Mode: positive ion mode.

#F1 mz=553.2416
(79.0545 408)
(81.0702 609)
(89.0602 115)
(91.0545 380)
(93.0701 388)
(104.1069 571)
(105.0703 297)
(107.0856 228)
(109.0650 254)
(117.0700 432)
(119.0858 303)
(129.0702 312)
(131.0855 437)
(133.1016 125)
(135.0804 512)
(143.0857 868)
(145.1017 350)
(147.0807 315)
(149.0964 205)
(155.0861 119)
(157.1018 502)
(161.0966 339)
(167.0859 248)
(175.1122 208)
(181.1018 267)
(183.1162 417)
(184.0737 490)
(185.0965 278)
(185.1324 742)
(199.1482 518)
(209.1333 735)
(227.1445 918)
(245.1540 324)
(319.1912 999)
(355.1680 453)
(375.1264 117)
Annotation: Fragments with one fitting formula: 157.1018 C12H13+, 155.0861 C12H11+, 149.0964 C10H13O+, 145.1017 C11H13+, 143.0857 C11H11+, 135.0804 C9H11O+, 133.1016 C10H13+, 131.0855 C10H11+, 129.0702 C10H9+, 119.0858 C9H11+, 117.0700 C9H9+, 109.0650 C7H9O+, 107.0856 C8H11+, 105.0703 C8H9+, 104.1069 C5H14NO+, 93.0701 C7H9+, 91.0545 C7H7+, 89.0602 C4H9O2+, 81.0702 C6H9+, 79.0545 C6H7+. Commonly read as 104.1069 (choline), 91.0545 (benzyl or tropylium), though other structures fit. Formula: undetermined. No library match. Eluted at 405 s.

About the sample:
Source: Pseudo-nitzschia delicatissima
Mass spectrometer: Q-Exactive
Study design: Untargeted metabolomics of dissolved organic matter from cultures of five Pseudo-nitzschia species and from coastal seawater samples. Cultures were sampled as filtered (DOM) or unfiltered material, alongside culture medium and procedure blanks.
Extract: filtered (DOM)
Material: culture dissolved organic matter
Title: Pseudonitzschia Metabolomes
MassIVE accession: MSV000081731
